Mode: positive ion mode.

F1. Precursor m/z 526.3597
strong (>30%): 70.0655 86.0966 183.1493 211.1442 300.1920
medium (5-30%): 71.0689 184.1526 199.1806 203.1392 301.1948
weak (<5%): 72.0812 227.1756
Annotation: By mass alone: 86.0966 C5H12N+, 70.0655 C4H8N+. Observed at 2.5 min.

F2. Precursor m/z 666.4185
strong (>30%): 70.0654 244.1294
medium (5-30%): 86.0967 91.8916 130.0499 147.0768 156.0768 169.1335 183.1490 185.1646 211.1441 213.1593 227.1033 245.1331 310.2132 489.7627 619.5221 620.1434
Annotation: By mass alone: 169.1335 C9H17N2O+, 156.0768 C6H10N3O2+, 147.0768 C5H11N2O3+, 130.0499 C5H8NO3+, 86.0967 C5H12N+, 70.0654 C4H8N+. Observed at 2.6 min.

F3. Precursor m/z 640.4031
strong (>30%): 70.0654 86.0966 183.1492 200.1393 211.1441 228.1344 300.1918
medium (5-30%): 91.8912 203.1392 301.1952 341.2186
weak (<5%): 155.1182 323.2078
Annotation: C30H54N7O8+; most likely C30H53N7O8 as [M+H]+. No structure assigned. Observed at 2.9 min.
Structure candidates for C30H53N7O8 [M+H]+, most likely first: CCC(C)C(N)C(=O)NC(CCC(N)=O)C(=O)NC(C(=O)N1CCCC1C(=O)NC(C(=O)NC(C)C(=O)O)C(C)CC)C(C)C (in silico) (11%); none of these (89%)
Peaks: 70.0654 = C4H8N+; 86.0966 = C5H12N+; 155.1182 = C8H15N2O+; 183.1492 = C10H19N2O+; 200.1393 = C9H18N3O2+; 203.1392 = C9H19N2O3+; 211.1441 = C11H19N2O2+; 228.1344 = C10H18N3O3+; 300.1918 = C14H26N3O4+; 323.2078 = C16H27N4O3+; 341.2186 = C16H29N4O4+

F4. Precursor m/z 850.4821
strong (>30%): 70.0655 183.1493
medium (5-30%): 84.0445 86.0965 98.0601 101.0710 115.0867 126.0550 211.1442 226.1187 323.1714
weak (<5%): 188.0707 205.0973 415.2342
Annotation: By mass alone: 126.0550 C6H8NO2+, 115.0867 C5H11N2O+, 101.0710 C4H9N2O+, 98.0601 C5H8NO+, 86.0965 C5H12N+, 84.0445 C4H6NO+, 70.0655 C4H8N+. Observed at 3.0 min.

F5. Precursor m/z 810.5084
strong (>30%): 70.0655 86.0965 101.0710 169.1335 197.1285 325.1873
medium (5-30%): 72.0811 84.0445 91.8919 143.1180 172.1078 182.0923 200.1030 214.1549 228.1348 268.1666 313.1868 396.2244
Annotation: By mass alone: 172.1078 C7H14N3O2+, 169.1335 C9H17N2O+, 143.1180 C7H15N2O+, 101.0710 C4H9N2O+, 86.0965 C5H12N+, 84.0445 C4H6NO+, 72.0811 C4H10N+, 70.0655 C4H8N+. Observed at 3.0 min.

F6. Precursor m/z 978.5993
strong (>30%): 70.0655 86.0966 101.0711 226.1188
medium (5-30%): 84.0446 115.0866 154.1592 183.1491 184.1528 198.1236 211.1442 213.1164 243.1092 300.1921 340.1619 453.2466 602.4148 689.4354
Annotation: By mass alone: 154.1592 C10H20N+, 115.0866 C5H11N2O+, 101.0711 C4H9N2O+, 86.0966 C5H12N+, 84.0446 C4H6NO+, 70.0655 C4H8N+. Observed at 3.1 min.

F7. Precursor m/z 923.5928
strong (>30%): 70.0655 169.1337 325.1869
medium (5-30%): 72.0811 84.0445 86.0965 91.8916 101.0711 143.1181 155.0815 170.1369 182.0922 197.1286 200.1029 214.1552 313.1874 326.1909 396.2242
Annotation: By mass alone: 169.1337 C9H17N2O+, 155.0815 C7H11N2O2+, 143.1181 C7H15N2O+, 101.0711 C4H9N2O+, 86.0965 C5H12N+, 84.0445 C4H6NO+, 72.0811 C4H10N+, 70.0655 C4H8N+. Observed at 3.3 min.

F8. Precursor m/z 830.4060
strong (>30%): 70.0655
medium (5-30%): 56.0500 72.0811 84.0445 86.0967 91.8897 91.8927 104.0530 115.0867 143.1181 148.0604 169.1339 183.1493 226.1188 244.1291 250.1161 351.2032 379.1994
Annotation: By mass alone: 169.1339 C9H17N2O+, 148.0604 C5H10NO4+, 143.1181 C7H15N2O+, 115.0867 C5H11N2O+, 86.0967 C5H12N+, 84.0445 C4H6NO+, 72.0811 C4H10N+, 70.0655 C4H8N+, 56.0500 C3H6N+. Observed at 3.3 min.

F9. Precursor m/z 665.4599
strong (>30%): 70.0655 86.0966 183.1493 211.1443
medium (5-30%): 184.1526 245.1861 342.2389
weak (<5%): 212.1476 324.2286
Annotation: Ion formula probably C34H61N6O7+. Class: Carboxylic acids and derivatives. Observed at 3.4 min.
Peaks: 70.0655 = C4H8N+; 86.0966 = C5H12N+; 183.1493 = C10H19N2O+; 211.1443 = C11H19N2O2+; 245.1861 = C12H25N2O3+; 324.2286 = C17H30N3O3+; 342.2389 = C17H32N3O4+

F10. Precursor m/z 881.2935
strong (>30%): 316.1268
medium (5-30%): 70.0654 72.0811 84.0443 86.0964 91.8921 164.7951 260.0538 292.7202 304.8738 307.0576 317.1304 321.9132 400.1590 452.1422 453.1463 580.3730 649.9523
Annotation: By mass alone: 86.0964 C5H12N+, 84.0443 C4H6NO+, 72.0811 C4H10N+, 70.0654 C4H8N+. Observed at 3.7 min.

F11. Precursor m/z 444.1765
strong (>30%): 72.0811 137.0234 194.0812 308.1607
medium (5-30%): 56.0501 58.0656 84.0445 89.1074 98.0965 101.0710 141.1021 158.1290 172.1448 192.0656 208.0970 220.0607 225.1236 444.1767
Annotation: [M+H]+ of C22H25N3O7, probably Photobactin, CC1OC(c2cccc(O)c2O)=NC1C(=O)NCCCCNC(=O)c1cccc(O)c1O. Class: Benzene and substituted derivatives. Observed at 3.7 min.
Structure candidates for C22H25N3O7 [M+H]+, most likely first: Photobactin, CC1OC(c2cccc(O)c2O)=NC1C(=O)NCCCCNC(=O)c1cccc(O)c1O (72%); none of these (28%)
Peaks: 56.0501 = C3H6N+; 58.0656 = C3H8N+; 72.0811 = C4H10N+; 84.0445 = C4H6NO+; 89.1074 = C4H13N2+; 98.0965 = C6H12N+; 101.0710 = C4H9N2O+; 137.0234 = C7H5O3+ from *C(=O)c1cccc(O)c1O; 141.1021 = C7H13N2O+; 158.1290 = C7H16N3O+; 172.1448 = C8H18N3O+; 192.0656 = C10H10NO3+; 194.0812 = C10H12NO3+; 208.0970 = C11H14NO3+ from *CCCCNC(=O)c1cccc(O)c1O; 220.0607 = C11H10NO4+ from *C(=O)C1N=C(c2cccc(O)c2O)OC1C; 225.1236 = C11H17N2O3+ from *NCCCCNC(=O)c1cccc(O)c1O; 308.1607 = C15H22N3O4+ from *NCCCCNC(=O)C1N=C(c2cccc(O)c2O)OC1C; 444.1767 = C22H26N3O7+ precursor

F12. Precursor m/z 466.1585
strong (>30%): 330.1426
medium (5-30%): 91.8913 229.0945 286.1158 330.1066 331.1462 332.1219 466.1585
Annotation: [M+Na]+ of C22H25N3O7, probably Photobactin, CC1OC(c2cccc(O)c2O)=NC1C(=O)NCCCCNC(=O)c1cccc(O)c1O. Class: Benzene and substituted derivatives. This ion alone may not settle the call. Observed at 3.7 min.
Peaks: 229.0945 = C11H14N2NaO2+; 286.1158 = C13H17N3NaO3+; 330.1066 = C14H17N3NaO5+; 330.1426 = C15H21N3NaO4+; 332.1219 = C14H19N3NaO5+; 466.1585 = C22H25N3NaO7+ precursor

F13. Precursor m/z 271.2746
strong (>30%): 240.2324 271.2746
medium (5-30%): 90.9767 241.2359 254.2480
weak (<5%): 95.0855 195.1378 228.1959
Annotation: [M+H]+ of C16H34N2O; a weak lead is N-[3-(methylamino)propyl]dodecanamide, CCCCCCCCCCCC(=O)NCCCNC or something close to it. Observed at 4.0 min.
Structure candidates for C16H34N2O [M+H]+, most likely first: N-[3-(methylamino)propyl]dodecanamide, CCCCCCCCCCCC(=O)NCCCNC (63%); none of these (37%)
Peaks: 95.0855 = C7H11+; 240.2324 = C15H30NO+ (CH5N lost); 254.2480 = C16H32NO+ (NH3 lost); 271.2746 = C16H35N2O+ precursor

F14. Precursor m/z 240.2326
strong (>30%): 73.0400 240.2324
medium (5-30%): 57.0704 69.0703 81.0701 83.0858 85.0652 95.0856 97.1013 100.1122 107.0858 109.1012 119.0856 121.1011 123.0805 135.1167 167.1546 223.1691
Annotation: Ion formula probably C15H30NO+. Possibly formed in the source. Observed at 4.1 min.
Peaks: 57.0704 = C4H9+; 69.0703 = C5H9+; 81.0701 = C6H9+; 83.0858 = C6H11+; 85.0652 = C5H9O+; 95.0856 = C7H11+; 97.1013 = C7H13+; 100.1122 = C6H14N+; 107.0858 = C8H11+; 109.1012 = C8H13+; 119.0856 = C9H11+; 121.1011 = C9H13+; 123.0805 = C8H11O+; 240.2324 = C15H30NO+ precursor

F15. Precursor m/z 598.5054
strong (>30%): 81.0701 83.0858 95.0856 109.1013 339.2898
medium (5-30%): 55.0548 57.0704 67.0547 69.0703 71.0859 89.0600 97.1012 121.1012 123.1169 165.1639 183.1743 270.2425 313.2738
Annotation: Ion formula probably C35H68NO6+. Observed at 7.2 min.
Structure candidates for C35H64O6 [M+NH4]+, most likely first: Corossoline, CCCCCCCCCCCCC(O)C1CCC(C(O)CCCCC(O)CCCCCCCC2=CC(C)OC2=O)O1 (5%); 4-deoxyannoreticuin, CCCCCCCCCCCCC(O)C1CCC(C(O)CCCCCC(O)CCCCCCC2=CC(C)OC2=O)O1 (3%); Murisolin, CCCCCCCCCCCCC(O)C1CCC(C(O)CCCCCCCCCCC(O)CC2=CC(C)OC2=O)O1 (3%); none of these (89%)
Peaks: 55.0548 = C4H7+; 57.0704 = C4H9+; 67.0547 = C5H7+; 69.0703 = C5H9+; 71.0859 = C5H11+; 81.0701 = C6H9+; 83.0858 = C6H11+; 95.0856 = C7H11+; 97.1012 = C7H13+; 109.1013 = C8H13+; 121.1012 = C9H13+; 123.1169 = C9H15+; 165.1639 = C12H21+; 183.1743 = C12H23O+; 270.2425 = C16H32NO2+; 313.2738 = C19H37O3+; 339.2898 = C21H39O3+

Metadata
Species: Homo sapiens
Instrument: Q Exactive
Material: human milk
